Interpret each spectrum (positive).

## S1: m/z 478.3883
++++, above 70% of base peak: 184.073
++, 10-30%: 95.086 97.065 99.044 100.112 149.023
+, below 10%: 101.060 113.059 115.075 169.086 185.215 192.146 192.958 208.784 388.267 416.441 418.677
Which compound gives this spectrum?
Low-mass fragments fit 100.112 C6H14N+, 97.065 C6H9O+, 95.086 C7H11+. Elutes at 2987 s.

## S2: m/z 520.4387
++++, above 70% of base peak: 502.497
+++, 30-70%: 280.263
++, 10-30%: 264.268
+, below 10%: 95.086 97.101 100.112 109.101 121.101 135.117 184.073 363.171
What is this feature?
Low-mass fragments fit 135.117 C10H15+, 121.101 C9H13+, 97.101 C7H13+, 95.086 C7H11+. Elutes at 2991 s.

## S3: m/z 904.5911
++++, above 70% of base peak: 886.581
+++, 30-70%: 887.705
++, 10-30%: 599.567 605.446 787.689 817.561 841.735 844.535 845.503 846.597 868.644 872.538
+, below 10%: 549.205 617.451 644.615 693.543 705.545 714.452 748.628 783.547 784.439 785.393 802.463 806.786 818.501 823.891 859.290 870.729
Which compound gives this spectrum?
Ion formula probably C47H87NO13P+. Another ion of the same compound would help confirm this. Estimated probability 0.62. Elutes at 2996 s.
Peaks: 886.581 = C47H85NO12P+ (loss of H2O) | 872.538 = C46H81O13P+• | 844.535 = C44H79NO12P+ (loss of C3H8O) | 817.561 = C44H82O11P+ (loss of C3H5NO2) | 714.452 = C34H69NO12P+ (loss of C13H18O) | 644.615 = C46H78N+

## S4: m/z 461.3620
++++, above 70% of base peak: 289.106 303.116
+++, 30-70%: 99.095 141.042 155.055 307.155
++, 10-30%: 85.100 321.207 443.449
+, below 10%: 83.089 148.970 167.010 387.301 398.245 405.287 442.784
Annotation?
Ion formula C29H49O4+; adduct and structure open. This scan alone may not settle the call. Some main peaks are unassigned, so the spectrum may be mixed. Elutes at 2998 s.

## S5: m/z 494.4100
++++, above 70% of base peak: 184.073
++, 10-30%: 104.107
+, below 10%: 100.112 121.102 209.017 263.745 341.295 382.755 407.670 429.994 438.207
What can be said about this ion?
Low-mass fragments fit 121.102 C9H13+, 104.107 C5H14NO+, 100.112 C6H14N+. Elutes at 3012 s.

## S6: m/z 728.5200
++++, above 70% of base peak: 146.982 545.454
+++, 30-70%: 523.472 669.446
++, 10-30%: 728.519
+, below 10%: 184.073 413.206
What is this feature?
Likely formula C38H76NO8P ([M+Na]+, ion C38H76NNaO8P+). Class: Glycerophospholipids. Estimated probability 0.90. Elutes at 3015 s.
Peaks: 728.519 = C38H76NNaO8P+ precursor | 669.446 = C35H67NaO8P+ (loss of C3H9N) | 146.982 = C2H5NaO4P+

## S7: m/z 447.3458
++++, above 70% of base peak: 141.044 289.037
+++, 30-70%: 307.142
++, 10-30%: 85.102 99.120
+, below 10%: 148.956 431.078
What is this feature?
Low-mass fragments fit 141.044 C9H5N2+, 85.102 C6H13+. Elutes at 3028 s.

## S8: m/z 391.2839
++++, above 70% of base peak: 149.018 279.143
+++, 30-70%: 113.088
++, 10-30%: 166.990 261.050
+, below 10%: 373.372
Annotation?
Ion formula probably C24H39O4+. This scan alone may not settle the call. Some main peaks are unassigned, so the spectrum may be mixed. Elutes at 3036 s.

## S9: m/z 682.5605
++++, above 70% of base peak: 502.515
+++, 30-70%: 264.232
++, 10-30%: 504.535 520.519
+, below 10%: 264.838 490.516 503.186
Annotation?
Likely inorganic or metal-containing ion. Estimated probability 0.80. Elutes at 3044 s.

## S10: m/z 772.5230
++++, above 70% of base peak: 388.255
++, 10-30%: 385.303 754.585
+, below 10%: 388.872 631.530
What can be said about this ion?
Ion formula C45H75NO7P+; adduct and structure open. This scan alone may not settle the call. Elutes at 3056 s.

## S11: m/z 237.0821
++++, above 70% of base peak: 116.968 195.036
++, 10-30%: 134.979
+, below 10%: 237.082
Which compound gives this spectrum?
Reads as calcium adduct ion (CaC8H21O3S+). Estimated probability 0.93. Elutes at 3056 s.

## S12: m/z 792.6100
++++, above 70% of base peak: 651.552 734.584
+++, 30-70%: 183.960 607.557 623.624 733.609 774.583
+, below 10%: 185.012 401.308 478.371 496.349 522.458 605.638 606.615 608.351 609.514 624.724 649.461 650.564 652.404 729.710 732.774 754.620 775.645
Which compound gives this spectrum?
Ion formula probably C43H87NO9P+. Class: Glycerophospholipids. Estimated probability 0.56. Elutes at 3060 s.
Peaks: 733.609 = C42H86O7P+ (loss of CHNO2) | 650.564 = C40H77NO3P+ (loss of C3H10O6) | 606.615 = C40H80NO2+ (loss of C3H7O7P)

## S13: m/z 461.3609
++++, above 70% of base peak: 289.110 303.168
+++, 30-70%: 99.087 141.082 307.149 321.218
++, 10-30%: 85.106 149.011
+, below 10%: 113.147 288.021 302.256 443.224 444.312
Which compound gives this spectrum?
Ion formula probably C29H49O4+. This scan alone may not settle the call. Some main peaks are unassigned, so the spectrum may be mixed. Elutes at 3061 s.

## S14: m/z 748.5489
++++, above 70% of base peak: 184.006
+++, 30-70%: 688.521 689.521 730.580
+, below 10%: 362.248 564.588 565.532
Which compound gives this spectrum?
Ion formula probably C40H79NO9P+. This scan alone may not settle the call. Elutes at 3069 s.

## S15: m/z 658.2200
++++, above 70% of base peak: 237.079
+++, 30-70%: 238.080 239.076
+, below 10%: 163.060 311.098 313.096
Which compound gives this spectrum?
Ranked ion formulas (unconfirmed): C29H37N3NaO13+ (score 0.28, explains 100%). Elutes at 3077 s.

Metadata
Species: Mus musculus
MS platform: LTQ Orbitrap Velos
Run details: material: lung; method: lipidomics LC-MS/MS positive mode, LTQ Orbitrap Velos; time: 1 days
Dataset: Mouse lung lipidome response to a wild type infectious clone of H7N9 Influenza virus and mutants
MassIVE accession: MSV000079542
